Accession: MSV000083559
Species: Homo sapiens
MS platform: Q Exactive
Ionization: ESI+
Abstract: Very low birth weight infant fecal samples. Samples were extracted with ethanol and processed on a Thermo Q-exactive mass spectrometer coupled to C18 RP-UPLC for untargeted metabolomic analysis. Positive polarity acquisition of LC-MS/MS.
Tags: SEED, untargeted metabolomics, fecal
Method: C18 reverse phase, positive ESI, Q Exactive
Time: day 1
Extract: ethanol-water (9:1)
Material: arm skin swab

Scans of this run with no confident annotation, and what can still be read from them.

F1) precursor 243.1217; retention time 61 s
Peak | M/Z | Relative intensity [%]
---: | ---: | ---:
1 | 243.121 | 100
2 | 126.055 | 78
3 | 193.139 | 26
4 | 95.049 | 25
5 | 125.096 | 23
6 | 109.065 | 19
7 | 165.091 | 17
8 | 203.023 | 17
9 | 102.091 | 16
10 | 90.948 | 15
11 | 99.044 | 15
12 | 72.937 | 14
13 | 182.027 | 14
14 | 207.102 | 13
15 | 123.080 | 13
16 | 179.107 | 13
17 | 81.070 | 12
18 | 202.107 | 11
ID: Mass differences fit C6H10O5 to 81.070. By mass alone: 81.070 C6H9+.

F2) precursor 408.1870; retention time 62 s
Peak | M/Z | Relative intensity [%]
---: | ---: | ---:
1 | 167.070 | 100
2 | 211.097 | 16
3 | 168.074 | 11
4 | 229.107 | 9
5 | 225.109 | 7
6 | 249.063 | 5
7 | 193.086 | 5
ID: C17H30NO10+; most likely C17H26O10 as [M+NH4]+. No structure assigned. This scan alone may not settle the call.
Structure candidates for C17H26O10 [M+NH4]+, most likely first: Todatriol glucoside, COc1cc(CC(O)COC2OC(CO)C(O)C(O)C2O)cc(O)c1OC (0.17); COc1cc(CC(O)CO)cc(OC)c1OC1OC(CO)C(O)C(O)C1O (0.13); not listed (0.70)

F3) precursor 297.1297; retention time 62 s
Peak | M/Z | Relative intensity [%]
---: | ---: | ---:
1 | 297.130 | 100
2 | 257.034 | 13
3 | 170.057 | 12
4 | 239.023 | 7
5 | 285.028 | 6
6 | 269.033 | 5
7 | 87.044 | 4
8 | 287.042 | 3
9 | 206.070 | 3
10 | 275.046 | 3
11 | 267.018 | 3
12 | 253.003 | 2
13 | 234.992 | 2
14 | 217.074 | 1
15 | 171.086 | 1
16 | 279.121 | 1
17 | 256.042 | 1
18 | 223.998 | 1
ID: By mass alone: 87.044 C4H7O2+.
